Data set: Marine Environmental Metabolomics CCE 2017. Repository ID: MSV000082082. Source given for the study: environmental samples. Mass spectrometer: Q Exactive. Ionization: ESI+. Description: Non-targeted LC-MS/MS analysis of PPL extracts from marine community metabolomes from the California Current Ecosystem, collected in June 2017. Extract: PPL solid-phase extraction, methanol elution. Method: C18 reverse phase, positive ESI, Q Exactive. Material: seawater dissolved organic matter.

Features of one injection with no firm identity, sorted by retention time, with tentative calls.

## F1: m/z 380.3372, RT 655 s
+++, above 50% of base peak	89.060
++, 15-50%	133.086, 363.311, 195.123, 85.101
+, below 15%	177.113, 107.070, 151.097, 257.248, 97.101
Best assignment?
[M+NH4]+ of C20H42O5; probably 3,6,9,12-Tetraoxatetracosan-1-ol, CCCCCCCCCCCCOCCOCCOCCOCCO or a near isomer. Likely class: Organooxygen compounds.
Structure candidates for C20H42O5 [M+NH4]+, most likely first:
  3,6,9,12-Tetraoxatetracosan-1-ol, CCCCCCCCCCCCOCCOCCOCCOCCO 83%
  2-[2-[2-[2-(3-methylundecoxy)ethoxy]ethoxy]ethoxy]ethanol, CCCCCCCCC(C)CCOCCOCCOCCOCCO 6%
  none of these 11%
Fragment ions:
  85.101 C6H13+
  107.070 C4H11O3+
  151.097 C6H15O4+
  195.123 C8H19O5+
  363.311 C20H43O5+

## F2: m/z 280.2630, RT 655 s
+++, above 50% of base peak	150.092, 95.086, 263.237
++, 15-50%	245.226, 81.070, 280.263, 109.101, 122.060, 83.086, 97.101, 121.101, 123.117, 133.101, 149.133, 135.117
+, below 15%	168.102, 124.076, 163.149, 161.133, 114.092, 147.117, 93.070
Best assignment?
The ion is C18H34NO+.
Fragment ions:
  81.070 C6H9+
  83.086 C6H11+
  93.070 C7H9+
  95.086 C7H11+
  97.101 C7H13+
  109.101 C8H13+
  114.092 C6H12NO+
  121.101 C9H13+
  123.117 C9H15+
  124.076 C7H10NO+
  133.101 C10H13+
  135.117 C10H15+
  147.117 C11H15+
  149.133 C11H17+
  163.149 C12H19+
  245.226 C18H29+
  263.237 C18H31O+
  280.263 C18H34NO+ precursor

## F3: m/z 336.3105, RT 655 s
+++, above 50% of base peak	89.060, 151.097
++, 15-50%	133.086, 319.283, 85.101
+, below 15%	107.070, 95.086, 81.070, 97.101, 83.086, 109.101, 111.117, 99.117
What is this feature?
[M+NH4]+ of C18H38O4; probably Triethylene Glycol Monododecyl Ether, CCCCCCCCCCCCOCCOCCOCCO or a near isomer. Likely class: Organooxygen compounds.
Structure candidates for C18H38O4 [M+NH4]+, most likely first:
  Triethylene Glycol Monododecyl Ether, CCCCCCCCCCCCOCCOCCOCCO 72%
  2-[2-[2-(10-methylundecoxy)ethoxy]ethoxy]ethanol, CC(C)CCCCCCCCCOCCOCCOCCO 6%
  2-[2-[2-(3-methylundecoxy)ethoxy]ethoxy]ethanol, CCCCCCCCC(C)CCOCCOCCOCCO 5%
  2-[2-[2-(9-methylundecoxy)ethoxy]ethoxy]ethanol, CCC(C)CCCCCCCCOCCOCCOCCO 4%
  2-[2-[2-(5-methylundecoxy)ethoxy]ethoxy]ethanol, CCCCCCC(C)CCCCOCCOCCOCCO 3%
  none of these 10%
Fragment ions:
  81.070 C6H9+
  85.101 C6H13+
  95.086 C7H11+
  97.101 C7H13+
  107.070 C4H11O3+
  151.097 C6H15O4+
  319.283 C18H39O4+

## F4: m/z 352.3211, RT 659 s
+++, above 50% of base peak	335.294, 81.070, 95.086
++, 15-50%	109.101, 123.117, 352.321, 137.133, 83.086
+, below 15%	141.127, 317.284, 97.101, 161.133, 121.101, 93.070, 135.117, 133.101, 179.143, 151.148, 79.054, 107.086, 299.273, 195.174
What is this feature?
Tentatively the lipid FA 22:3 (C22H38O2, [M+NH4]+).
Fragment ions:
  79.054 C6H7+
  81.070 C6H9+
  83.086 C6H11+
  93.070 C7H9+
  95.086 C7H11+
  97.101 C7H13+
  107.086 C8H11+
  109.101 C8H13+
  121.101 C9H13+
  123.117 C9H15+
  133.101 C10H13+
  135.117 C10H15+
  137.133 C10H17+
  141.127 C9H17O+
  151.148 C11H19+
  161.133 C12H17+
  179.143 C12H19O+
  195.174 C13H23O+
  299.273 C22H35+
  317.284 C22H37O+
  335.294 C22H39O2+
  352.321 C22H42NO2+ precursor

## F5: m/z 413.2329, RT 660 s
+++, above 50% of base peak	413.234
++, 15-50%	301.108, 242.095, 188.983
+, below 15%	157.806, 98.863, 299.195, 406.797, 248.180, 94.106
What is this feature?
C20H38NaO5S+; most likely C20H38O5S as [M+Na]+. No structure assigned.
Structure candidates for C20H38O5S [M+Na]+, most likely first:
  CCCCC(CC)COC(=O)CS(=O)CC(=O)OCC(CC)CCCC (in silico) 11%
  none of these 89%
Fragment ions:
  188.983 C4H6NaO5S+
  301.108 C12H22NaO5S+
  413.234 C20H38NaO5S+ precursor

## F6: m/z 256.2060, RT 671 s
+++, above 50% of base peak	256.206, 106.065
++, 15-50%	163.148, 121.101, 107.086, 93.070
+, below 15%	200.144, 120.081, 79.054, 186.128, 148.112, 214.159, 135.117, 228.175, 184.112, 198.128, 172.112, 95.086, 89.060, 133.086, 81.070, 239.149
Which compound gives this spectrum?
C18H26N+; most likely C18H25N as [M+H]+. No structure assigned.
Structure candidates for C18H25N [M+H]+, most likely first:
  3,5-diethyl-1-phenyl-2-propyl-2H-pyridine, CCCC1C(CC)=CC(CC)=CN1c1ccccc1 29%
  none of these 71%
Fragment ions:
  79.054 C6H7+
  81.070 C6H9+
  93.070 C7H9+
  95.086 C7H11+
  106.065 C7H8N+
  107.086 C8H11+
  120.081 C8H10N+
  121.101 C9H13+
  135.117 C10H15+
  148.112 C10H14N+
  163.148 C12H19+
  172.112 C12H14N+
  184.112 C13H14N+
  186.128 C13H16N+
  198.128 C14H16N+
  200.144 C14H18N+
  214.159 C15H20N+
  228.175 C16H22N+
  256.206 C18H26N+ precursor

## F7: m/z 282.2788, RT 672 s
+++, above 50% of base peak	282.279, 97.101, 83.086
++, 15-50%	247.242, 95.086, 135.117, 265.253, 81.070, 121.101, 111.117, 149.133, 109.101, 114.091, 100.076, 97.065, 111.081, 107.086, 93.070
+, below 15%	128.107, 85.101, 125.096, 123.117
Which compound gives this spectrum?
Tentatively the lipid FA 18:1 amide (C18H35NO, [M+H]+).
Fragment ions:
  81.070 C6H9+
  83.086 C6H11+
  85.101 C6H13+
  93.070 C7H9+
  95.086 C7H11+
  97.065 C6H9O+
  97.101 C7H13+
  100.076 C5H10NO+
  107.086 C8H11+
  109.101 C8H13+
  111.081 C7H11O+
  111.117 C8H15+
  114.091 C6H12NO+
  121.101 C9H13+
  123.117 C9H15+
  125.096 C8H13O+
  128.107 C7H14NO+
  135.117 C10H15+
  149.133 C11H17+
  247.242 C18H31+
  265.253 C18H33O+
  282.279 C18H36NO+ precursor

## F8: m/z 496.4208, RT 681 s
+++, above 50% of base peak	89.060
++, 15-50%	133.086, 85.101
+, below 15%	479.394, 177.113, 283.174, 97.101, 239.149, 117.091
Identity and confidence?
Tentatively 3,6,9,12,15,18-Hexaoxadotriacontan-1-ol, CCCCCCCCCCCCCCOCCOCCOCCOCCOCCOCCO or a related isomer (C26H54O7, [M+NH4]+). Likely class: Organooxygen compounds.
Structure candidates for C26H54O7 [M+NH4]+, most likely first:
  3,6,9,12,15,18-Hexaoxadotriacontan-1-ol, CCCCCCCCCCCCCCOCCOCCOCCOCCOCCOCCO 59%
  none of these 41%
Fragment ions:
  85.101 C6H13+
  97.101 C7H13+
  283.174 C12H27O7+
  479.394 C26H55O7+

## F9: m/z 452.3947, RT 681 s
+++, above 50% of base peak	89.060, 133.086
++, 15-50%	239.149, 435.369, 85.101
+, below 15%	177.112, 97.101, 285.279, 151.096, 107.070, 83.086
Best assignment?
[M+NH4]+ of C24H50O6; probably CCCCCCCCCCCCCCOCCOCCOCCOCCOCCO or a near isomer. Likely class: Organooxygen compounds.
Structure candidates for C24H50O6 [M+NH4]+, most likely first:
  CCCCCCCCCCCCCCOCCOCCOCCOCCOCCO 73%
  none of these 27%
Fragment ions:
  85.101 C6H13+
  97.101 C7H13+
  239.149 C10H23O6+
  435.369 C24H51O6+

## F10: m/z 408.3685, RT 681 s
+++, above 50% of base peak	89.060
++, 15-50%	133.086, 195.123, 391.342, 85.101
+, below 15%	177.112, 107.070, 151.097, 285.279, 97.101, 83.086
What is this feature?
Tentatively 2-[2-[2-(2-tetradecoxyethoxy)ethoxy]ethoxy]ethanol, CCCCCCCCCCCCCCOCCOCCOCCOCCO or a related isomer (C22H46O5, [M+NH4]+). Likely class: Organooxygen compounds.
Structure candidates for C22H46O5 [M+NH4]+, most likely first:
  2-[2-[2-(2-tetradecoxyethoxy)ethoxy]ethoxy]ethanol, CCCCCCCCCCCCCCOCCOCCOCCOCCO 69%
  none of these 31%
Fragment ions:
  85.101 C6H13+
  107.070 C4H11O3+
  151.097 C6H15O4+
  195.123 C8H19O5+
  391.342 C22H47O5+

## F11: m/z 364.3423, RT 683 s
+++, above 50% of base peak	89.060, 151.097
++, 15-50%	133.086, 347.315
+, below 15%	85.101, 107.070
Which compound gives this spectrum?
Tentatively 2-[2-(2-tetradecoxyethoxy)ethoxy]ethanol, CCCCCCCCCCCCCCOCCOCCOCCO or a related isomer (C20H42O4, [M+NH4]+). Likely class: Organooxygen compounds.
Structure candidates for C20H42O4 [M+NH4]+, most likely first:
  2-[2-(2-tetradecoxyethoxy)ethoxy]ethanol, CCCCCCCCCCCCCCOCCOCCOCCO 61%
  none of these 39%
Fragment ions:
  85.101 C6H13+
  107.070 C4H11O3+
  151.097 C6H15O4+
  347.315 C20H43O4+

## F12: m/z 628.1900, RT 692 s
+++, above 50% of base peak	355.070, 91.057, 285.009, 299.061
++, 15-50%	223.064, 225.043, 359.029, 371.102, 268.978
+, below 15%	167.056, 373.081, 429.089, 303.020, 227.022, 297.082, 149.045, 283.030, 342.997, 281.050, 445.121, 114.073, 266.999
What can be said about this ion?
Reads as siloxane background ion.

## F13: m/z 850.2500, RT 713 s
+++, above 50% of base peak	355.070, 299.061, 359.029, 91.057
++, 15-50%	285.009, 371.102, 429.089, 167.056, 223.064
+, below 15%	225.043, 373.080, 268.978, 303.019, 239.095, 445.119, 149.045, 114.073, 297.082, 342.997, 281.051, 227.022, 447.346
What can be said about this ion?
Reads as siloxane background ion.

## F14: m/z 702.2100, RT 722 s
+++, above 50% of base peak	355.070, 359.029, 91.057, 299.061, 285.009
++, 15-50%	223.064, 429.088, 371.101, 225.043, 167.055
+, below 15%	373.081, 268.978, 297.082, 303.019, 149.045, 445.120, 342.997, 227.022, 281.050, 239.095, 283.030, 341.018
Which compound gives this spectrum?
Reads as siloxane background ion.

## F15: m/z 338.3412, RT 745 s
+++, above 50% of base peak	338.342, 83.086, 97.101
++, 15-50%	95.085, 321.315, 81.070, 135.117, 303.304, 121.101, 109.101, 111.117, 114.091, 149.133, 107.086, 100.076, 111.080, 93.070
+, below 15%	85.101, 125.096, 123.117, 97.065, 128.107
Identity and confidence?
C22H44NO+; most likely C22H43NO as [M+H]+. No structure assigned. Likely class: Fatty Acyls.
Fragment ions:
  81.070 C6H9+
  83.086 C6H11+
  85.101 C6H13+
  93.070 C7H9+
  95.085 C7H11+
  97.065 C6H9O+
  97.101 C7H13+
  100.076 C5H10NO+
  107.086 C8H11+
  109.101 C8H13+
  111.080 C7H11O+
  111.117 C8H15+
  114.091 C6H12NO+
  121.101 C9H13+
  123.117 C9H15+
  125.096 C8H13O+
  128.107 C7H14NO+
  135.117 C10H15+
  149.133 C11H17+
  303.304 C22H39+
  321.315 C22H41O+
  338.342 C22H44NO+ precursor

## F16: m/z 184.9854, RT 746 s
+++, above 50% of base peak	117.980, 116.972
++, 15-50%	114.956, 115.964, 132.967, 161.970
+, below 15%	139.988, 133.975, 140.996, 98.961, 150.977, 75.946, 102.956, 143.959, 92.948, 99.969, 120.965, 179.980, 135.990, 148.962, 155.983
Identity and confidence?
Reads as inorganic or metal-containing ion.

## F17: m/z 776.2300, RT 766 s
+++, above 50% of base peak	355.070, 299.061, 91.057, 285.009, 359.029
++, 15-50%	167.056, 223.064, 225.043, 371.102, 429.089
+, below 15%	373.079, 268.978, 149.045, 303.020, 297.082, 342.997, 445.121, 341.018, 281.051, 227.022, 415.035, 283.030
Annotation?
Reads as siloxane background ion.

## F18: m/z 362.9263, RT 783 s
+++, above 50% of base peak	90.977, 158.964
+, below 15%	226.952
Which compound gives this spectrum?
Reads as salt cluster ion (C5H5O10Na6+).

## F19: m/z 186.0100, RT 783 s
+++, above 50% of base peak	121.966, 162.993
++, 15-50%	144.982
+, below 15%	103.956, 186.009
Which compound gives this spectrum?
Reads as inorganic or metal-containing ion.

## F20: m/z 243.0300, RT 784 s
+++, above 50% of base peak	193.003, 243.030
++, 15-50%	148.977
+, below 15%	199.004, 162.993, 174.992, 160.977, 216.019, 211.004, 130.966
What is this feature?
Reads as metal adduct ion.

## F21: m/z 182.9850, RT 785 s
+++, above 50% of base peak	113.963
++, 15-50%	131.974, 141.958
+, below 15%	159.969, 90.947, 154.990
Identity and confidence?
Reads as inorganic or metal-containing ion.

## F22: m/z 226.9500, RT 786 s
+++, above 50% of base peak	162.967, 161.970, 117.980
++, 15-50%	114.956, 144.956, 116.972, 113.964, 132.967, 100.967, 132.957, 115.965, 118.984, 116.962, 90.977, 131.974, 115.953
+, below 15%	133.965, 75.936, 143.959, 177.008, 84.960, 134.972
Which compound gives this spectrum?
Reads as inorganic or metal-containing ion.
